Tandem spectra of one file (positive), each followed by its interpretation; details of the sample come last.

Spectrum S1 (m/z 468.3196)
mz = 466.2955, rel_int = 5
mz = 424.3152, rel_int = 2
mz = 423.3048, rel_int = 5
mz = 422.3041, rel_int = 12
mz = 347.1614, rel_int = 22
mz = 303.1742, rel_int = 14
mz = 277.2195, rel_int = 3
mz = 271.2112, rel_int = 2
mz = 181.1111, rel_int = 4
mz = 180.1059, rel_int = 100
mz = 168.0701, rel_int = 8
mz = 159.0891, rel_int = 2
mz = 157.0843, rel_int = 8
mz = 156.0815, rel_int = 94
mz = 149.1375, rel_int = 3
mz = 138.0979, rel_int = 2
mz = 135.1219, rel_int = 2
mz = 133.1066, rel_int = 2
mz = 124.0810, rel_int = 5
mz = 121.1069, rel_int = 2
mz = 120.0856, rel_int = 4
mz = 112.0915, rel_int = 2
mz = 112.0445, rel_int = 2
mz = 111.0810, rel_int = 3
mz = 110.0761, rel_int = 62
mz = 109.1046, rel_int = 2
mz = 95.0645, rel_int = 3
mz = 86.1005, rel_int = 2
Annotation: Best ion formula, uncertain: C28H42N3O3+. A better scan would help confirm this. Eluted at 4.4 min.

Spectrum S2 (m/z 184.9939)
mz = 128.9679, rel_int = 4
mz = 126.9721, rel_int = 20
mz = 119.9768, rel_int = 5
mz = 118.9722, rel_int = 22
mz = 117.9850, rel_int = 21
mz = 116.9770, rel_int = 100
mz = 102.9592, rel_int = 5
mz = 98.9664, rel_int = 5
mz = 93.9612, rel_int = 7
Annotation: Reads as inorganic or metal-containing ion. Confidence 0.80. Eluted at 12.3 min.

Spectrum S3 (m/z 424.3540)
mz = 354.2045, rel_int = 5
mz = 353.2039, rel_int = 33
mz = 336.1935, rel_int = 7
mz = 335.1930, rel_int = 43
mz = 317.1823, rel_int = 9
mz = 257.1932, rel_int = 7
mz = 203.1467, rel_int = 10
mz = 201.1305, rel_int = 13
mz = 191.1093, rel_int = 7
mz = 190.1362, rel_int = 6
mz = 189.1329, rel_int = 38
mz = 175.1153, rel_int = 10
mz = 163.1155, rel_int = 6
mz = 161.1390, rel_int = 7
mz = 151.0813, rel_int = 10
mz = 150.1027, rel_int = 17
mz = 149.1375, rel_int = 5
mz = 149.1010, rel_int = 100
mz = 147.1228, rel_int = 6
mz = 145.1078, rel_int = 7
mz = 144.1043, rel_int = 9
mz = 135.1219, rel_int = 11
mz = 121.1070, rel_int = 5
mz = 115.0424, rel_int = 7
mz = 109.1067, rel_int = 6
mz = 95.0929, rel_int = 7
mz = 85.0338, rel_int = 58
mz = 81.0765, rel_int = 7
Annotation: Fragments with one fitting formula: 145.1078 C5H13N4O+, 144.1043 C7H14NO2+. Eluted at 6.8 min.

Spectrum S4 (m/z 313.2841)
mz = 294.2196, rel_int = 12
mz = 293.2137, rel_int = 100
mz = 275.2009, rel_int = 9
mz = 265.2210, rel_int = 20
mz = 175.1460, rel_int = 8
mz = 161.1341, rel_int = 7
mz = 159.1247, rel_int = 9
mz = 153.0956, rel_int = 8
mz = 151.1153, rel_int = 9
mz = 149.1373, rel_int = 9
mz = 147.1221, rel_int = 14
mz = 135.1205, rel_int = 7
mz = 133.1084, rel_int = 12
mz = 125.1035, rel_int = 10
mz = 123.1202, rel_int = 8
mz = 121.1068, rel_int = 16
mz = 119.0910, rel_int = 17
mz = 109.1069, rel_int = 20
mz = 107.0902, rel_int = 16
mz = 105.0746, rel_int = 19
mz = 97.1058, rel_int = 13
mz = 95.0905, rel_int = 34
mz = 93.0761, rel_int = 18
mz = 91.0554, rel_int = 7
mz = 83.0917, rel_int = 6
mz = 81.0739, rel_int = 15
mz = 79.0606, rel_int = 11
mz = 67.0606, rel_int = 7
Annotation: Fragments with one fitting formula: 91.0554 C7H7+. Eluted at 6.5 min.

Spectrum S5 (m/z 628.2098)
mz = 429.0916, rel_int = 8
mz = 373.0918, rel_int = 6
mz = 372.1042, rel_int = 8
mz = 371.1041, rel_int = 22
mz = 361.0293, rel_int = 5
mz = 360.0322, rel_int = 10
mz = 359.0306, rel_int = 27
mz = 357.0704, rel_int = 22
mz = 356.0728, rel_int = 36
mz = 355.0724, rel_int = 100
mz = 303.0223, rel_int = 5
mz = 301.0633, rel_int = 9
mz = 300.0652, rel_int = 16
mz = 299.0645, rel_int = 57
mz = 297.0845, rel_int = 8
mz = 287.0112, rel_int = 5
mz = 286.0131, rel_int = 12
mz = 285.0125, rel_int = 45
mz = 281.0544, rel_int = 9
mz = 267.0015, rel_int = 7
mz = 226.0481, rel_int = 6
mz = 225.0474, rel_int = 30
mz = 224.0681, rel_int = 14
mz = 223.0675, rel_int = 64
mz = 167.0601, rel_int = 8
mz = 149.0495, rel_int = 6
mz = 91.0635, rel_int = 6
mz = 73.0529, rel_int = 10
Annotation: Reads as siloxane background ion. A better scan would help confirm this. Confidence 0.93. Eluted at 9.1 min.

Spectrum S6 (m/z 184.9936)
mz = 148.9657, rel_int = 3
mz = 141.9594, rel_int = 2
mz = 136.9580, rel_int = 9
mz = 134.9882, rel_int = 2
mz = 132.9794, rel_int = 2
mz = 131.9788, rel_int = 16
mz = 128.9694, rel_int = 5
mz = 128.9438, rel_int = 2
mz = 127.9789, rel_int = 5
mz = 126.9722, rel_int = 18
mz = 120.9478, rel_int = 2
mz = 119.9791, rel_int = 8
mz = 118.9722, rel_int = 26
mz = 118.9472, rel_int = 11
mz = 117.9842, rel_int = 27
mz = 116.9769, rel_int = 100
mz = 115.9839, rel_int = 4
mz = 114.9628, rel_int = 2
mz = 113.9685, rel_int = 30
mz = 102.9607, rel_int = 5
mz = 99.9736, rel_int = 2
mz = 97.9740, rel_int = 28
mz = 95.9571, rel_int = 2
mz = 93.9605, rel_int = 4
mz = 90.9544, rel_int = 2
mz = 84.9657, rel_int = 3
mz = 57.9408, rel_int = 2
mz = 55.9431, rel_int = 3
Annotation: Reads as inorganic or metal-containing ion. Confidence 0.80. Eluted at 12.4 min.

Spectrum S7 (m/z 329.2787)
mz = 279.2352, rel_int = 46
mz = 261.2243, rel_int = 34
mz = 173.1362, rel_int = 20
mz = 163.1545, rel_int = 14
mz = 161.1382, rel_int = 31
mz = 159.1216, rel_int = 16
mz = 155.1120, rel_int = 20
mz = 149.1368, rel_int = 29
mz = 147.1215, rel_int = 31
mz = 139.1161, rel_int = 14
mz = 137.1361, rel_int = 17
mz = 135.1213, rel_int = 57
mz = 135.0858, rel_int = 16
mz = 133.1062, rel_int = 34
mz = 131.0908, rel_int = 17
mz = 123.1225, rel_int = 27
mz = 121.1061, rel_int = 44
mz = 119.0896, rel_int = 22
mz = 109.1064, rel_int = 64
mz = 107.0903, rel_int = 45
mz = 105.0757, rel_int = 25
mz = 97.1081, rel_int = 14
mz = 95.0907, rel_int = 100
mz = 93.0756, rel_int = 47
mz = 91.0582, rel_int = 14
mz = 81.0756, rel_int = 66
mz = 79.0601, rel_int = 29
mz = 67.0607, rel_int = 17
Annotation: Unassigned. Eluted at 6.6 min.

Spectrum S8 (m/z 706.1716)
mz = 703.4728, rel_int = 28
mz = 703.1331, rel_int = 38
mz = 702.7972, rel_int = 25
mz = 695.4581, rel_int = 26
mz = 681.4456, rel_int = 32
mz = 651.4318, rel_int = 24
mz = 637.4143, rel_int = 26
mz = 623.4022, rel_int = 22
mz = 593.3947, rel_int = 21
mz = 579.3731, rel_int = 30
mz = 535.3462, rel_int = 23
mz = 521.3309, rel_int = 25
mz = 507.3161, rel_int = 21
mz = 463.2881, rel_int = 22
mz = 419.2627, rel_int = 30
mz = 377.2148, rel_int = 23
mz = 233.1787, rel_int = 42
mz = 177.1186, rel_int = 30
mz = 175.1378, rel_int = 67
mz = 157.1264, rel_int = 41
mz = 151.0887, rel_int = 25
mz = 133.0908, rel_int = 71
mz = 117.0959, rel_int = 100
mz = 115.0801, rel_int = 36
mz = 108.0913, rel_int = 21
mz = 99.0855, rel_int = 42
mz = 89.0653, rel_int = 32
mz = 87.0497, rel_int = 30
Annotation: Formula candidates: C30H35ClF2NO14+ 1.00. Eluted at 9.7 min.

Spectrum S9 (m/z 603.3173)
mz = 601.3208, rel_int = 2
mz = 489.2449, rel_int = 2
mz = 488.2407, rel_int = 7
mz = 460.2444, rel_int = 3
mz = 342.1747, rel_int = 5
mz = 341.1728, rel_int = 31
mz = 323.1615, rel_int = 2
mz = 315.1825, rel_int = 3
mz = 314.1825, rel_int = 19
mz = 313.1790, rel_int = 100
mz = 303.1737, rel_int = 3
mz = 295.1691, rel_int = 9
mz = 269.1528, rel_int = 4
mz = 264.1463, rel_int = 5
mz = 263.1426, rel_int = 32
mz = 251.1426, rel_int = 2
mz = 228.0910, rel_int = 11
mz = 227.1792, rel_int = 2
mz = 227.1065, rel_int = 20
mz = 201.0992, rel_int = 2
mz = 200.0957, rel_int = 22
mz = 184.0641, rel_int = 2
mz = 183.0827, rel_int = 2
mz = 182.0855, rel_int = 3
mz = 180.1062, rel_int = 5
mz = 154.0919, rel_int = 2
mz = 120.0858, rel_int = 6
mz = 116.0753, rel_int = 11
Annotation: Best ion formula, uncertain: C34H43N4O6+. A better scan would help confirm this. Confidence 0.52. Eluted at 4.6 min.
Peaks: 341.1728 = C16H25N2O6+; 488.2407 = C32H30N3O2+

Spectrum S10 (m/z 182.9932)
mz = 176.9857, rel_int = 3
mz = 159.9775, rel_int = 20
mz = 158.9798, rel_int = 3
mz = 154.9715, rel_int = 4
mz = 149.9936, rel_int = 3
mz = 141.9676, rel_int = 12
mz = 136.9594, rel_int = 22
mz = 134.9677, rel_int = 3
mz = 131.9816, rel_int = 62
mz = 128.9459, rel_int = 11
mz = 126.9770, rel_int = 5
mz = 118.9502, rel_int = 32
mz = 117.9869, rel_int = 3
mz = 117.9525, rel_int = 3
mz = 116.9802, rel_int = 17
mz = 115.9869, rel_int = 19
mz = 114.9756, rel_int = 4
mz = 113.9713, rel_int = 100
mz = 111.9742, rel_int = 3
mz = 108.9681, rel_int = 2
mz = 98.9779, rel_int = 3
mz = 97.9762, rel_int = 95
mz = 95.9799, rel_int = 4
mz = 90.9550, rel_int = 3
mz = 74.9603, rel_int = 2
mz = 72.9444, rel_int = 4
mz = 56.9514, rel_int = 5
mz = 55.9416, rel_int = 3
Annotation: Reads as inorganic or metal-containing ion. Confidence 0.80. Eluted at 12.5 min.

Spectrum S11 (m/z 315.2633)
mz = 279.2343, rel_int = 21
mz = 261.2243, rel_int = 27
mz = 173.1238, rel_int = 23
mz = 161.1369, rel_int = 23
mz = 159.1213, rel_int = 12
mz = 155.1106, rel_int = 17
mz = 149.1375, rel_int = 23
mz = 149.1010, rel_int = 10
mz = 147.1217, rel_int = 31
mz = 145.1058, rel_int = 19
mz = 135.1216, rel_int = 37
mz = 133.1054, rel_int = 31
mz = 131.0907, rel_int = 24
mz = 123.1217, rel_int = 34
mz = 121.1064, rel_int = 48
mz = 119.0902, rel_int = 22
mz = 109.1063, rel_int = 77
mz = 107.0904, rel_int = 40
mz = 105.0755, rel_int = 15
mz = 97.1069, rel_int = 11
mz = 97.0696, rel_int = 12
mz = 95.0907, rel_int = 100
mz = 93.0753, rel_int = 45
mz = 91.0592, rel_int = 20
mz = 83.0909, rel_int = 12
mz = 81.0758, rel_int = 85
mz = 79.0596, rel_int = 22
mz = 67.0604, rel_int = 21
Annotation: Best ion formula, uncertain: C17H35N2O3+. This spectrum alone may not be enough to confirm it. Some main peaks are unassigned, so the spectrum may be mixed. Eluted at 5.8 min.

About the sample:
Species: Mus musculus
Mass spectrometer: impact
Preparation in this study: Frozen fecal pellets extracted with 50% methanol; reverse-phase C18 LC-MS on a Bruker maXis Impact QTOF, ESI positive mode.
This injection: treatment: Trypanosoma cruzi infection (CL+Luc); time: day 64 post-infection; latitude and longitude as deposited: 32.84 N, 117.26 W; method: LC-MS C18 positive ESI, maXis Impact; material: feces; health: Chagas disease (infected); extract: 50% methanol; infection phase: post
MassIVE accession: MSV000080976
